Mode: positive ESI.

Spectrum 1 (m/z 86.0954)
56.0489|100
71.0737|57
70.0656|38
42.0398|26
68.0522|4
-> Ion formula probably C5H12N+. May be an in-source fragment. Observed at 3.2 min.
Fragment ions: 70.0656 = C4H8N+ (CH4 lost); 56.0489 = C3H6N+ (C2H6 lost)

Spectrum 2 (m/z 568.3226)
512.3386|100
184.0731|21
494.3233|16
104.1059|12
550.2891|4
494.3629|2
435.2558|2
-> Neutral losses: C2H2O3 to 494.3233. By mass alone: 104.1059 C5H14NO+. Tentative formulas, best first: C33H46NO7+ (94% of fragment height); C30H50NO7S+ (100% of fragment height). Observed at 3.2 min.

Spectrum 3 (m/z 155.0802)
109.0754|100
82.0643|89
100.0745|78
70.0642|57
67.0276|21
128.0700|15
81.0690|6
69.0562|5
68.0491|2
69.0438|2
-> Likely 1-(cyanomethyl)pyrrolidine-2-carboxylic acid, N#CCN1CCCC1C(=O)O (C7H10N2O2, [M+H]+). Observed at 3.2 min.
Candidates for C7H10N2O2 [M+H]+, with the chance of each: 1-(cyanomethyl)pyrrolidine-2-carboxylic acid, N#CCN1CCCC1C(=O)O 70%; other 30%
Fragment ions: 128.0700 = C6H10NO2+ (HCN lost); 109.0754 = C6H9N2+ (CH2O2 lost); 100.0745 = C5H10NO+ (C2HNO lost); 82.0643 = C5H8N+ (C2H3NO2 lost); 81.0690 = C6H9+ (CH2N2O2 lost); 70.0642 = C4H8N+ pyrrolinium (proline/pyrrolidine immonium); 67.0276 = C3H3N2+ (C4H8O2 lost)

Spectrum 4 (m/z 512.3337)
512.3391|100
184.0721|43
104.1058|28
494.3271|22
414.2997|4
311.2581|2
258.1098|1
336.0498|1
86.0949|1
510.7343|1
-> A weak lead: LPC 16:0;O, C24H50NO8P, [M+H]+. A better scan would help confirm this. Observed at 3.3 min.
Fragment ions: 494.3271 = C24H49NO7P+ (H2O lost); 414.2997 = C19H45NO6P+ (C5H6O2 lost); 184.0721 = C5H15NO4P+; 104.1058 = C5H14NO+

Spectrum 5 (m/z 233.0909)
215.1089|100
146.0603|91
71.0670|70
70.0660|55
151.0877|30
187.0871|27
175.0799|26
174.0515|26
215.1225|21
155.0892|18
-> Composition C12H13N2O3+; not identified further. A better scan would help confirm this. Observed at 3.3 min.

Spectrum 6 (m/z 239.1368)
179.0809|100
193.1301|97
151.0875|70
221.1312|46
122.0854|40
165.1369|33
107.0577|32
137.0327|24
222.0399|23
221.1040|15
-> Neutral losses: CH2O2 to 193.1301, C2H2O3 to 165.1369. Observed at 3.3 min.

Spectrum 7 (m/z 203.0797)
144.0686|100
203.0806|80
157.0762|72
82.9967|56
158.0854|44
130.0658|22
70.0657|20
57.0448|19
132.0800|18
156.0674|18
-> Ion formula probably C11H11N2O2+. Observed at 3.3 min.
Fragment ions: 203.0806 = C11H11N2O2+ (precursor); 157.0762 = C10H9N2+ (CH2O2 lost); 132.0800 = C9H10N+ (C2HNO2 lost); 130.0658 = C9H8N+ (C2H3NO2 lost); 57.0448 = C2H5N2+

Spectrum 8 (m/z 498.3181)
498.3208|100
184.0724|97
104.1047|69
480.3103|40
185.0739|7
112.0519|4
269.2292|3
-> Neutral losses: H2O to 480.3103. By mass alone: 104.1047 C5H14NO+. Often a marker: 104.1047 (choline); isomers are possible. Observed at 3.3 min.

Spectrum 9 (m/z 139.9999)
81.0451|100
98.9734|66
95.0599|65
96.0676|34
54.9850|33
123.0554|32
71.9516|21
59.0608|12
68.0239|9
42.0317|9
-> No annotation. Observed at 3.3 min.

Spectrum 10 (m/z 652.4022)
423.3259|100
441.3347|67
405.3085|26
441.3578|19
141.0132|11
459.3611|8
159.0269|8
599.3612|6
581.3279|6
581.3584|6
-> Tentative formulas, best first: C35H58NO10+ (93% of fragment height). Observed at 3.4 min.

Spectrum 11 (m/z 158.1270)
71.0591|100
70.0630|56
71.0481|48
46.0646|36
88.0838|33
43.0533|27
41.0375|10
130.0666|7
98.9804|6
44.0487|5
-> Likely formula C7H15N3O ([M+H]+, ion C7H16N3O+). Observed at 3.4 min.
Fragment ions: 71.0591 = C3H7N2+ (C4H9NO lost); 71.0481 = C4H7O+ (C3H9N3 lost); 70.0630 = C4H8N+ (C3H8N2O lost); 46.0646 = C2H8N+; 44.0487 = C2H6N+; 43.0533 = C3H7+; 41.0375 = C3H5+

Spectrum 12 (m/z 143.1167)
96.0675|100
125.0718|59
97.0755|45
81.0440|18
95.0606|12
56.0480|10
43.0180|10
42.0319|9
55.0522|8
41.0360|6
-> Neutral losses: C2H6O to 97.0755. By mass alone: 56.0480 C3H6N+, 55.0522 C4H7+, 43.0180 C2H3O+, 42.0319 C2H4N+. Observed at 3.4 min.

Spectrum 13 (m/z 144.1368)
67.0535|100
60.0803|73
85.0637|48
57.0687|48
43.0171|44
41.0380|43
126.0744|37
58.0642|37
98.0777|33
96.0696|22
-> Likely formula C8H18NO ([M]+, ion C8H18NO+). Observed at 3.4 min.
Candidates for C8H18NO [M]+, with the chance of each: trimethyl(oxolan-2-ylmethyl)azanium, C[N+](C)(C)CC1CCCO1 7%; trimethyl(5-oxopentyl)azanium, C[N+](C)(C)CCCCC=O 3%; other 90%
Fragment ions: 85.0637 = C5H9O+ (C3H9N lost); 67.0535 = C5H7+ (C3H11NO lost); 60.0803 = C3H10N+ (C5H8O lost); 58.0642 = C3H8N+ (C5H10O lost); 57.0687 = C4H9+ (C4H9NO lost); 43.0171 = C2H3O+; 41.0380 = C3H5+

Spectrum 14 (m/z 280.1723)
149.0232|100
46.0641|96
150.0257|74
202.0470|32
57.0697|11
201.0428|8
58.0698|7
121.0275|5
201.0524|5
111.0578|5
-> By mass alone: 57.0697 C4H9+, 46.0641 C2H8N+. Observed at 3.4 min.

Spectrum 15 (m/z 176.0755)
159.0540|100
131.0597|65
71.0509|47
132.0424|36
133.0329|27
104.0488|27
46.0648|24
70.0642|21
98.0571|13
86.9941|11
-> Ion formula probably C6H11N2O4+. What was isolated is the M+1 isotope of that ion. Observed at 3.4 min.

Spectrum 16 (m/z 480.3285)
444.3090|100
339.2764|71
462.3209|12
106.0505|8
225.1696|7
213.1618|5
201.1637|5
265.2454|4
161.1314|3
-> Ion formula probably C27H46NO6+. Class: Steroids and steroid derivatives. Observed at 3.4 min.
Candidates for C27H45NO6 [M+H]+, with the chance of each: Ser-CDCA, CC(CCC(=O)NC(CO)C(=O)O)C1CCC2C3C(O)CC4CC(O)CCC4(C)C3CCC12C 9%; Ser-DCA, CC(CCC(=O)NC(CO)C(=O)O)C1CCC2C3CCC4CC(O)CCC4(C)C3CC(O)C12C 4%; other 87%
Fragment ions: 462.3209 = C27H44NO5+ (H2O lost); 444.3090 = C27H42NO4+ (2 H2O lost); 213.1618 = C16H21+; 201.1637 = C15H21+; 106.0505 = C3H8NO3+

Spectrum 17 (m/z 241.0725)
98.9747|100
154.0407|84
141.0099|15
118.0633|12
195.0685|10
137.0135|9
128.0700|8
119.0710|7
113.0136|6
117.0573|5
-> Tentative formulas, best first: C11H14ClN2O2+ (86% of fragment height); C10H14N2O3P+ (92% of fragment height). If right, neutral C11H13ClN2O2, [M+H]+. Assuming C11H14ClN2O2+: peaks explained: 195.0685 C10H12ClN2+, 154.0407 C8H9ClN+, 141.0099 C7H6ClO+, 137.0135 C8H6Cl+, 128.0700 C6H10NO2+, 118.0633 C8H8N+, 113.0136 C6H6Cl+, 98.9747 C3ClN2+. Observed at 3.4 min.

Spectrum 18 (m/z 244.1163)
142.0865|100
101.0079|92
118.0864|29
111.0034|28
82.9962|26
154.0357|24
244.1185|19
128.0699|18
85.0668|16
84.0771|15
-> By mass alone: 118.0864 C5H12NO2+. Observed at 3.4 min.

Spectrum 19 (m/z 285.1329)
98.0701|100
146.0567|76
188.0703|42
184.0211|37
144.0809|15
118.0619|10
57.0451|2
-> Tentative formulas, best first: C15H17N4O2+ (85% of fragment height). Observed at 3.4 min.

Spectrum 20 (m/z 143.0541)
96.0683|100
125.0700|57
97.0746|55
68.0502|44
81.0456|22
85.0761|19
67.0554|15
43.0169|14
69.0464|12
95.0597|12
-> By mass alone: 81.0456 C4H5N2+, 67.0554 C5H7+. Observed at 3.4 min.

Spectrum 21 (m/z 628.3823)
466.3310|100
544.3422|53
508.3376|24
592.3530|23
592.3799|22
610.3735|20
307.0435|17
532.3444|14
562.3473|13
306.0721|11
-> Neutral losses: H2O to 610.3735, C6H10O5 to 466.3310. Tentative formulas, best first: C36H54NO8+ (94% of fragment height); C29H59NO11P+ (100% of fragment height). Assuming C36H54NO8+: fragment formulas: 610.3735 C36H52NO7+, 562.3473 C35H48NO5+, 544.3422 C35H46NO4+, 532.3444 C34H46NO4+, 508.3376 C32H46NO4+, 307.0435 C14H11O8+. Observed at 3.5 min.

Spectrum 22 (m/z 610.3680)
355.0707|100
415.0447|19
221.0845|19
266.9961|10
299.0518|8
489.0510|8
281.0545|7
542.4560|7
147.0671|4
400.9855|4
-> Likely siloxane background ion. Observed at 3.5 min.

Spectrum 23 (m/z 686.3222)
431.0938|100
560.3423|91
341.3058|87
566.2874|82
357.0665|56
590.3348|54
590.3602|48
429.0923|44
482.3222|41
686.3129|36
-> Tentative formulas, best first: C33H53NO12P+ (100% of fragment height). Observed at 3.5 min.

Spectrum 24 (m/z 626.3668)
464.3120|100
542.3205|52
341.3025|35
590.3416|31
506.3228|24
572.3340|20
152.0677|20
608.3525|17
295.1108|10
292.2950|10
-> Neutral losses: H2O to 608.3525, 2 H2O to 590.3416, 3 H2O to 572.3340, C6H10O5 to 464.3120. Tentative formulas, best first: C36H52NO8+ (92% of fragment height). Assuming C36H52NO8+: main product ions: 608.3525 C36H50NO7+, 590.3416 C36H48NO6+, 572.3340 C36H46NO5+, 542.3205 C35H44NO4+, 506.3228 C32H44NO4+, 464.3120 C30H42NO3+, 341.3025 C21H41O3+, 295.1108 C22H15O+. Observed at 3.5 min.

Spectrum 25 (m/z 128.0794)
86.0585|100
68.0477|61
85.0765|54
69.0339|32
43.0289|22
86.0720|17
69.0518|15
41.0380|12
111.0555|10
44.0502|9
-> By mass alone: 86.0585 C4H8NO+, 44.0502 C2H6N+, 41.0380 C3H5+. Observed at 3.5 min.

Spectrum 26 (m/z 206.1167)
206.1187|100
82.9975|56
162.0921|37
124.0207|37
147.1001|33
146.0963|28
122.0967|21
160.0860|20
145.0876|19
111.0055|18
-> Neutral losses: C2H4O2 to 146.0963. By mass alone: 146.0963 C10H12N+, 122.0967 C8H12N+. Observed at 3.5 min.

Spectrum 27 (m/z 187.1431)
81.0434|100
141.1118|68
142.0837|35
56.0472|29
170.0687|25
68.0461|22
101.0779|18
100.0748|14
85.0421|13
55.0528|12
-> By mass alone: 55.0528 C4H7+. Observed at 3.5 min.

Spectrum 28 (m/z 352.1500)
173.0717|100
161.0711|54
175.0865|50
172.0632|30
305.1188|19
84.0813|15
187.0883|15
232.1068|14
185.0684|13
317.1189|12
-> By mass alone: 84.0813 C5H10N+. Often a marker: 84.0813 (lysine or pipecolate immonium); isomers are possible. Observed at 3.5 min.

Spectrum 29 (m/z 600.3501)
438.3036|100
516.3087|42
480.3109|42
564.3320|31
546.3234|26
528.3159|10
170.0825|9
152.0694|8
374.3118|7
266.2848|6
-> Neutral losses: 2 H2O to 564.3320, 3 H2O to 546.3234. Observed at 3.5 min.

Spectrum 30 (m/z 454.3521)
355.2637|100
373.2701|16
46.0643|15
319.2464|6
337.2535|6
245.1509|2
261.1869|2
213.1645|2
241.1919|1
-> Ion formula probably C26H48NO5+. Class: Steroids and steroid derivatives. Observed at 3.6 min.
Candidates for C26H44O5 [M+NH4]+, with the chance of each: CCOC1CCC2(C)C(C1)CC(O)C1C2CC(O)C2(C)C(C(C)CCC(=O)O)CCC12 7%; CCOC(=O)CCC(C)C1CCC2C3C(O)CC4CC(O)CCC4(C)C3CC(O)C12C 6%; COC1CCC2(C)C(C1)CC(OC)C1C2CC(O)C2(C)C(C(C)CCC(=O)O)CCC12 3%; CCOC1CC2CC(O)CCC2(C)C2CC(O)C3(C)C(C(C)CCC(=O)O)CCC3C12 3%; other 81%
Fragment ions: 373.2701 = C24H37O3+ (C2H11NO2 lost); 355.2637 = C24H35O2+ (C2H13NO3 lost); 337.2535 = C24H33O+; 319.2464 = C17H35O5+

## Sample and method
Study design: Metabolites in vinegar were profiled by UPLC-QTOF-MS.
Preparation in this study: UPLC-QTOF-MS of vinegar, positive mode.
Sample metadata: method: positive mode UPLC-QTOF; run type: pooled QC
Data set: Analysis of metabolites in vinegar using UPLC-Qtof-MS
Accession: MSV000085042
